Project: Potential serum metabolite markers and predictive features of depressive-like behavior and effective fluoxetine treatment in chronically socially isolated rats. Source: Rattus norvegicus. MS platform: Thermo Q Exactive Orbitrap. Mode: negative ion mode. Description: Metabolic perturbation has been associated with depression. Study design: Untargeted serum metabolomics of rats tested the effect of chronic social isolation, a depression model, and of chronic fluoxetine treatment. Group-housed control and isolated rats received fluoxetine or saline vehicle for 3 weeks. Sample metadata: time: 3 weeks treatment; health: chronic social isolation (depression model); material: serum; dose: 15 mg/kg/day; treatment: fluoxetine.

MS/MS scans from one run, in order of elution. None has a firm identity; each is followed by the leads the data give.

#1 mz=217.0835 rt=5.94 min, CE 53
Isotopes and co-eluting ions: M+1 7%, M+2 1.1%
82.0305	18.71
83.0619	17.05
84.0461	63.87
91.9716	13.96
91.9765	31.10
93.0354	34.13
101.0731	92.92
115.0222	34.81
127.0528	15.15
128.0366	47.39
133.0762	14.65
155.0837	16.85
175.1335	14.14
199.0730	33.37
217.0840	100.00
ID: [M-H]- of C8H14N2O5; best candidate, uncertain: N-lactoylglutamine, CC(O)C(=O)NC(CCC(N)=O)C(=O)O. Likely class: Carboxylic acids and derivatives. A better scan would help confirm this.
Annotated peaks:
  m/z 82.0305 C4H4NO- (C4H9NO4 lost)
  m/z 83.0619 C4H7N2- (C4H6O5 lost)
  m/z 84.0461 C4H6NO- (C4H7NO4 lost)
  m/z 93.0354 C6H5O- (C2H8N2O4 lost)
  m/z 101.0731 C4H9N2O- (C4H4O4 lost)
  m/z 128.0366 C5H6NO3- (C3H7NO2 lost)
  m/z 155.0837 C7H11N2O2- (CH2O3 lost)
  m/z 199.0730 C8H11N2O4- (H2O lost)
  m/z 217.0840 C8H13N2O5- precursor
Structure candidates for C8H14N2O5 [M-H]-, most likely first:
  N-lactoylglutamine, CC(O)C(=O)NC(CCC(N)=O)C(=O)O, p=0.62
  not listed, p=0.38

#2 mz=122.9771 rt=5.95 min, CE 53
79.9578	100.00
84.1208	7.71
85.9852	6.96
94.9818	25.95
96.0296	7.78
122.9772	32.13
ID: Reads as inorganic or metal-containing ion.

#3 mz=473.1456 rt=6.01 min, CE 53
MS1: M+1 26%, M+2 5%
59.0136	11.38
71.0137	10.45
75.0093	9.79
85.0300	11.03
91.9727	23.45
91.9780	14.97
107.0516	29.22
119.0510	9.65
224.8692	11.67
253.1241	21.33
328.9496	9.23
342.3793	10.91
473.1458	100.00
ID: Ion formula probably C24H25O10-. A better scan would help confirm this.

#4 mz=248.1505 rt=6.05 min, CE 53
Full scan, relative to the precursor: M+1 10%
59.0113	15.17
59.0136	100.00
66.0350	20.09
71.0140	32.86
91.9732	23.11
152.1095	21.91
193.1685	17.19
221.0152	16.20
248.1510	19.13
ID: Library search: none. Ranked ion formulas (unconfirmed): C11H22NO5- 0.29.

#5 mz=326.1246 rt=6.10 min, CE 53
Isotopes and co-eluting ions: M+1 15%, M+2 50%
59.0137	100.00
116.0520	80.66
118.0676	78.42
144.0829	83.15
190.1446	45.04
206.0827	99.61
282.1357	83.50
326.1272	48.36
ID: Ion formula probably C15H20NO7-. A better scan would help confirm this.
Annotated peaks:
  m/z 59.0137 C2H3O2-
  m/z 144.0829 C10H10N- (C5H10O7 lost)
  m/z 206.0827 C11H12NO3- (C4H8O4 lost)
  m/z 282.1357 C14H20NO5- (CO2 lost)
  m/z 326.1272 C15H20NO7- precursor

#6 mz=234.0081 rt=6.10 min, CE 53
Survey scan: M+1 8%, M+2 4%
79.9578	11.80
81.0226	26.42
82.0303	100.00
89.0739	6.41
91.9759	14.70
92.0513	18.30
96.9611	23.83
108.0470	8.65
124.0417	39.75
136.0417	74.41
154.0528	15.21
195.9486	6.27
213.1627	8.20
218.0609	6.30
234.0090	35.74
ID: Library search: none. Formula: undetermined. Neutral losses: SO3 to 154.0528.

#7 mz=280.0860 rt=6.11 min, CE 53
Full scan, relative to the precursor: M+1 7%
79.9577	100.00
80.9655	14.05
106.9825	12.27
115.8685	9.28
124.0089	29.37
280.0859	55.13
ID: Probably not a sample metabolite as such: calcium adduct ion, CaC12H18NO4-.

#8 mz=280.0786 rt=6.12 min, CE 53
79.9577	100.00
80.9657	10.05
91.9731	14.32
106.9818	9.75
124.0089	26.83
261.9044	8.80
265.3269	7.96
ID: Probably not a sample metabolite as such: calcium adduct ion, CaC13H19NOCl-. The spectrum may be mixed.

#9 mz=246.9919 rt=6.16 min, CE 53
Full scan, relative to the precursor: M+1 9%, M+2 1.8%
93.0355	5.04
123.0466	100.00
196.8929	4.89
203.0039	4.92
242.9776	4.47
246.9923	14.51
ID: Composition C8H7O7S-; not identified further. A better scan would help confirm this.

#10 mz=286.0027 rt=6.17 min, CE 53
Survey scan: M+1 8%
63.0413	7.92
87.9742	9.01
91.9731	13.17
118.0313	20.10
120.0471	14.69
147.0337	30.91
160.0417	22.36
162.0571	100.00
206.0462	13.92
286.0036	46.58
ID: Ion C10H8NO7S-, likely [M-H]- of C10H9NO7S; structure open.
Annotated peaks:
  m/z 147.0337 C8H5NO2-•
  m/z 160.0417 C9H6NO2- (CH2O5S lost)
  m/z 162.0571 C9H8NO2- (CO5S lost)
  m/z 206.0462 C10H8NO4- (SO3 lost)
  m/z 286.0036 C10H8NO7S- precursor
Structure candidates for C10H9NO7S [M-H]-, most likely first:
  O=C(O)CC1C(=O)Nc2ccc(OS(=O)(=O)O)cc21 (in silico), p=0.14
  not listed, p=0.86

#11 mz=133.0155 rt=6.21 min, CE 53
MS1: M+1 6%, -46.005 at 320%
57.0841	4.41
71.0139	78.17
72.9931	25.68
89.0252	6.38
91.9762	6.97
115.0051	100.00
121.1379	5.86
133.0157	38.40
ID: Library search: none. Formula: undetermined. Neutral losses: H2O to 115.0051.

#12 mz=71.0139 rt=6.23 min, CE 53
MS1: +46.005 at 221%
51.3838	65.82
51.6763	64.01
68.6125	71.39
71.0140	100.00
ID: Composition C3H3O2-; not identified further. Possibly formed in the source. Some main peaks are unassigned, so the spectrum may be mixed.

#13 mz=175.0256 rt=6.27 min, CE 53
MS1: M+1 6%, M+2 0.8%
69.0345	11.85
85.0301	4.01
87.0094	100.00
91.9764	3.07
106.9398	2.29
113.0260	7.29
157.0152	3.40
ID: The ion at 87.0094 would be the monomer if this is a proton-bound dimer. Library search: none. Formula: undetermined.

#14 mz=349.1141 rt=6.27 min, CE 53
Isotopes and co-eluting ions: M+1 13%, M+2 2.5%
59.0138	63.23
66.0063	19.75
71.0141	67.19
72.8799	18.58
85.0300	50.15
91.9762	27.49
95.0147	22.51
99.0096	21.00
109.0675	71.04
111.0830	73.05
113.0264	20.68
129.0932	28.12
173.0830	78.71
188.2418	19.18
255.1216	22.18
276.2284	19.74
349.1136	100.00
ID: Ion formula probably C14H21O10-.
Annotated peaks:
  m/z 59.0138 C2H3O2-
  m/z 71.0141 C3H3O2-
  m/z 85.0300 C4H5O2-
  m/z 95.0147 C5H3O2-
  m/z 99.0096 C4H3O3-
  m/z 129.0932 C7H13O2-
  m/z 173.0830 C8H13O4- (C6H8O6 lost)
  m/z 349.1136 C14H21O10- precursor
Structure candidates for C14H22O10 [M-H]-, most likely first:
  O=C(O)CCCCCCC(=O)OC1OC(C(=O)O)C(O)C(O)C1O (in silico), p=0.13
  not listed, p=0.87

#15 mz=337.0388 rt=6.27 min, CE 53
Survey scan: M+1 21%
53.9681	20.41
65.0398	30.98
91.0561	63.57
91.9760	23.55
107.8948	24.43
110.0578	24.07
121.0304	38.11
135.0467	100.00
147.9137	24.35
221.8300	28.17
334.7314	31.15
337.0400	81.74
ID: Composition C15H13O7S-; not identified further. A better scan would help confirm this.

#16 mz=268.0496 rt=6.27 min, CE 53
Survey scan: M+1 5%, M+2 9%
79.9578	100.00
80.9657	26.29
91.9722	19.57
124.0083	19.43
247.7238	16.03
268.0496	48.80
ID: Reads as inorganic or metal-containing ion.

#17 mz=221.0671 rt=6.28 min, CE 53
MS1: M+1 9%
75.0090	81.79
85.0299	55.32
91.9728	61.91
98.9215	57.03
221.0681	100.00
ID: Ion formula probably C8H13O7-. A better scan would help confirm this.
Annotated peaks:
  m/z 75.0090 C2H3O3- (C6H10O4 lost)
  m/z 85.0299 C4H5O2- (C4H8O5 lost)
  m/z 221.0681 C8H13O7- precursor

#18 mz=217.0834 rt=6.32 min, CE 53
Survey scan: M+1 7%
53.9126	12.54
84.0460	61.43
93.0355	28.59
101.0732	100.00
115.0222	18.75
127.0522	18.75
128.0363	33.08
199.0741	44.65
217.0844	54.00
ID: [M-H]- of C8H14N2O5; best candidate, uncertain: N-lactoylglutamine, CC(O)C(=O)NC(CCC(N)=O)C(=O)O. A better scan would help confirm this.
Annotated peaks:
  m/z 84.0460 C4H6NO- (C4H7NO4 lost)
  m/z 93.0355 C6H5O- (C2H8N2O4 lost)
  m/z 101.0732 C4H9N2O- (C4H4O4 lost)
  m/z 127.0522 C5H7N2O2- (C3H6O3 lost)
  m/z 128.0363 C5H6NO3- (C3H7NO2 lost)
  m/z 217.0844 C8H13N2O5- precursor
Structure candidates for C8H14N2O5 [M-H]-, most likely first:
  N-lactoylglutamine, CC(O)C(=O)NC(CCC(N)=O)C(=O)O, p=0.53
  not listed, p=0.47

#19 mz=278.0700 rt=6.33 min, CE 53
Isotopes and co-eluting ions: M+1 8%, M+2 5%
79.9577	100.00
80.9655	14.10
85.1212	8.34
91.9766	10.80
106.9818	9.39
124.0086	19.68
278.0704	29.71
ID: Ion formula probably C10H16NO6S-.
Annotated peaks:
  m/z 80.9655 HO3S- (C10H15NO3 lost)
  m/z 106.9818 C2H3O3S- (C8H13NO3 lost)
  m/z 124.0086 C2H6NO3S- (C8H10O3 lost)
  m/z 278.0704 C10H16NO6S- precursor

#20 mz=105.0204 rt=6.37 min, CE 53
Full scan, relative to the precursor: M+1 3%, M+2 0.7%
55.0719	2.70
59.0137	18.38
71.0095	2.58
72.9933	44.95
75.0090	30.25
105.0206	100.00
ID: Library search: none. Formula: undetermined.

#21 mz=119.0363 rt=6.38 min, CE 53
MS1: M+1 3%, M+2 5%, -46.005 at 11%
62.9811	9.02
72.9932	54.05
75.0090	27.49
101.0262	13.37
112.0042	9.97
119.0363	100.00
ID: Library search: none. Formula: undetermined. Neutral losses: H2O to 101.0262.

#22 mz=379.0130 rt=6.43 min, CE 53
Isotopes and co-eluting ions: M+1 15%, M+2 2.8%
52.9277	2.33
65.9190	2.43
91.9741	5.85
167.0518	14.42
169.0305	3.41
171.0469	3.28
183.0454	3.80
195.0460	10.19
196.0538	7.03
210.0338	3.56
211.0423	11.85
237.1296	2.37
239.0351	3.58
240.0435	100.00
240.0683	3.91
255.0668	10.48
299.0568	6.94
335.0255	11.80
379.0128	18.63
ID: Ion C16H11O9S-, likely [M-H]- of C16H12O9S; structure open.
Annotated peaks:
  m/z 195.0460 C13H7O2- (C3H4O7S lost)
  m/z 240.0435 C14H8O4-•
  m/z 255.0668 C15H11O4- (CO5S lost)
  m/z 299.0568 C16H11O6- (SO3 lost)
  m/z 379.0128 C16H11O9S- precursor
